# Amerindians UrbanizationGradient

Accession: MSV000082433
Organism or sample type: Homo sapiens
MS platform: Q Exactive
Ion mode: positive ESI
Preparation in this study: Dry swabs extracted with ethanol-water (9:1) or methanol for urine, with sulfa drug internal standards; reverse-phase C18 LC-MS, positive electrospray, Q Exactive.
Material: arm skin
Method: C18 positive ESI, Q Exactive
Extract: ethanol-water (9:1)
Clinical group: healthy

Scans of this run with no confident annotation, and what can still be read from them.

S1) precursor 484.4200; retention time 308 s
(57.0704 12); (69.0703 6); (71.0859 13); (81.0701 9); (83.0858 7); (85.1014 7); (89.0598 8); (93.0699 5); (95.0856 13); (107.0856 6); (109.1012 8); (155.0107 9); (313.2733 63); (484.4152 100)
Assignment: Low-mass fragments fit 109.1012 C8H13+, 107.0856 C8H11+, 95.0856 C7H11+, 93.0699 C7H9+, 89.0598 C4H9O2+, 85.1014 C6H13+, 83.0858 C6H11+, 81.0701 C6H9+, 71.0859 C5H11+, 69.0703 C5H9+, 57.0704 C4H9+. Formula: undetermined. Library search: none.

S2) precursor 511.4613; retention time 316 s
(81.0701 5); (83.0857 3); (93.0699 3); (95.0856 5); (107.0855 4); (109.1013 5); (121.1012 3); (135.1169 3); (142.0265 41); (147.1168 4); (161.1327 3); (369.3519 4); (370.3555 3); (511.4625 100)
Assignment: Low-mass fragments fit 161.1327 C12H17+, 147.1168 C11H15+, 135.1169 C10H15+, 109.1013 C8H13+, 107.0855 C8H11+, 95.0856 C7H11+, 93.0699 C7H9+, 83.0857 C6H11+, 81.0701 C6H9+. Formula: undetermined. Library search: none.

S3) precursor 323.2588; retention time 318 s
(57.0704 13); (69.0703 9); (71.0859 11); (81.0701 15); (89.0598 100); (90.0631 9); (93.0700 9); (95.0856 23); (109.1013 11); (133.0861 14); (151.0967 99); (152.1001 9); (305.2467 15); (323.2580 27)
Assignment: Likely formula C20H34O3 ([M+H]+, ion C20H35O3+).
Peak assignments: 323.2580 = C20H35O3+ (precursor); 305.2467 = C20H33O2+; 109.1013 = C8H13+; 95.0856 = C7H11+; 93.0700 = C7H9+; 81.0701 = C6H9+; 71.0859 = C5H11+; 69.0703 = C5H9+; 57.0704 = C4H9+
